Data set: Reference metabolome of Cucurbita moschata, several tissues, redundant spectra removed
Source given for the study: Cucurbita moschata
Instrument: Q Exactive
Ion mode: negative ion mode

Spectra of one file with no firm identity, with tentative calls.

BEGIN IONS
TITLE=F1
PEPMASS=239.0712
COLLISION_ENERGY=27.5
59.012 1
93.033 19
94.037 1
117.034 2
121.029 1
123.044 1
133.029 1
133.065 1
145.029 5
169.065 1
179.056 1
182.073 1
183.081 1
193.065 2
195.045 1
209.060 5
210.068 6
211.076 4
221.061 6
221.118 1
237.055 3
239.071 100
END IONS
The ion is C15H11O3-.

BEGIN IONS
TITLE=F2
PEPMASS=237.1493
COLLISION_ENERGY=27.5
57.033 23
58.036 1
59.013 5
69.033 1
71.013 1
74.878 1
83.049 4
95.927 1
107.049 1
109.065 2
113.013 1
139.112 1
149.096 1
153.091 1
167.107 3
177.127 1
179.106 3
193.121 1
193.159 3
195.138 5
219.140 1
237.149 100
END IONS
Neutral losses: C2H2O to 195.138, CO2 to 193.159.

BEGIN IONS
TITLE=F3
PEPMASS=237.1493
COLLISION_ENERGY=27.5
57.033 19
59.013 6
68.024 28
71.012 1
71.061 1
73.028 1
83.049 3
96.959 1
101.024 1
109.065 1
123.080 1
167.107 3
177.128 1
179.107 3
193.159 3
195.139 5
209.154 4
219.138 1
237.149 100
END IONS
Neutral losses: CO to 209.154, C2H2O to 195.139, CO2 to 193.159.

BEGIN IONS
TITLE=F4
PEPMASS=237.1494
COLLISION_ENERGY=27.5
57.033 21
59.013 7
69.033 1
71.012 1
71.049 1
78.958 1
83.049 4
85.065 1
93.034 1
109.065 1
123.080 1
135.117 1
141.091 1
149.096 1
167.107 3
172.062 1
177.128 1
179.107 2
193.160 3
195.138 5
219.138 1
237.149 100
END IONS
Neutral losses: C2H2O to 195.138, CO2 to 193.160.

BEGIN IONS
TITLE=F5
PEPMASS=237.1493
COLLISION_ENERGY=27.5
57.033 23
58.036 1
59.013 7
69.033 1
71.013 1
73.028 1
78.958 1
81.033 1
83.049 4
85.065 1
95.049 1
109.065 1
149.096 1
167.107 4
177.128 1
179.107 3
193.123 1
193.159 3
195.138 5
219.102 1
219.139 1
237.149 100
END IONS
Neutral losses: C2H2O to 195.138, CO2 to 193.159.

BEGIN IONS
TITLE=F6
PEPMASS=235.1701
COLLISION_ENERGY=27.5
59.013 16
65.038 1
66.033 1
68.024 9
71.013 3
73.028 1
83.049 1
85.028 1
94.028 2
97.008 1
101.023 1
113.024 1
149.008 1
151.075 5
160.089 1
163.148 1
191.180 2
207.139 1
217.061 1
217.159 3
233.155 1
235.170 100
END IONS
The ion is C15H23O2-.

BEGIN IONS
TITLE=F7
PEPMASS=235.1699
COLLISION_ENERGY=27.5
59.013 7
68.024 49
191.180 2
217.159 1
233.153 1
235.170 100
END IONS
The ion is C15H23O2-.

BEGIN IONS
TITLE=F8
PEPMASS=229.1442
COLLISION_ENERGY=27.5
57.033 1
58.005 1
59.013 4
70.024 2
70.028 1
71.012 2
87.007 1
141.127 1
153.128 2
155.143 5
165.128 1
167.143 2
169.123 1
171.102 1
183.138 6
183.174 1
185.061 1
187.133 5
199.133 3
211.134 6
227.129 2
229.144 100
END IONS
Neutral losses: H2O to 211.134, C2H2O to 187.133, CH2O2 to 183.138, C2H2O3 to 155.143.

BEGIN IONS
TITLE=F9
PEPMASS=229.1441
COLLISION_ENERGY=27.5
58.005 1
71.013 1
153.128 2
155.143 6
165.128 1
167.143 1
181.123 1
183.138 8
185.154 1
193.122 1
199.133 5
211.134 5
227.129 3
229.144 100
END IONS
Neutral losses: H2O to 211.134, CH2O to 199.133, CH2O2 to 183.138, C2H2O3 to 155.143.

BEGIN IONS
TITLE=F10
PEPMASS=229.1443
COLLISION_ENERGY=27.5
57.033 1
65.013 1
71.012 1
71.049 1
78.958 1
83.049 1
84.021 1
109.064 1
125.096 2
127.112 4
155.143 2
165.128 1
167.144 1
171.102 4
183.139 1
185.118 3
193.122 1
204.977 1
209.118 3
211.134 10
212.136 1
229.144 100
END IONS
Neutral losses: H2O to 211.134. By mass alone: 167.144 C11H19O-.

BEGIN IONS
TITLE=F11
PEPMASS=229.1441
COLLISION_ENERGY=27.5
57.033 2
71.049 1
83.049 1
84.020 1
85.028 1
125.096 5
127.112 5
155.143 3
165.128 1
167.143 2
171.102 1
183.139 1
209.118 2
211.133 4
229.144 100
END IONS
Neutral losses: H2O to 211.133, CH2O2 to 183.139, CH2O2 + H2O to 165.128, C2H2O3 to 155.143.

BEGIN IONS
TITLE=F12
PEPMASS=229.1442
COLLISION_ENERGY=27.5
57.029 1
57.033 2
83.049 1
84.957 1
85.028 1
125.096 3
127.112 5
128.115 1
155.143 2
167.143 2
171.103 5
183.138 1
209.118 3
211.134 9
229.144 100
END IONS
Neutral losses: H2O to 211.134, C2H2O3 to 155.143.

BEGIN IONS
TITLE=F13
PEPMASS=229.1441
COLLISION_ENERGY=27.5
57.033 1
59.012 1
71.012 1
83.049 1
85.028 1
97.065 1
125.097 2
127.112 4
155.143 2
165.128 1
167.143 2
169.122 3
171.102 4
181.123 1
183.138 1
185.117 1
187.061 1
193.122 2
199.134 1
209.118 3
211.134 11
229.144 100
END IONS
Neutral losses: H2O to 211.134, CH2O2 to 183.138.

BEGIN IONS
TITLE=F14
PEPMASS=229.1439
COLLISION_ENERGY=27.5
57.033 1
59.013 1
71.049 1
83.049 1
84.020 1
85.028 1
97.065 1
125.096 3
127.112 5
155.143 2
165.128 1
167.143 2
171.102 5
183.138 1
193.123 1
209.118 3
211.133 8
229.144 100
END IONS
Neutral losses: H2O to 211.133, CH2O2 to 183.138, CH2O2 + H2O to 165.128, C2H2O3 to 155.143.

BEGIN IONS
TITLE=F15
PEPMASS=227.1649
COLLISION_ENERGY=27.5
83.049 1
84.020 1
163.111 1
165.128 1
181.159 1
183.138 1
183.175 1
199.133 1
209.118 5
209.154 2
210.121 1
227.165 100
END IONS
Neutral losses: H2O to 209.154, C2H4 to 199.133, CO2 to 183.175, CH2O2 to 181.159.
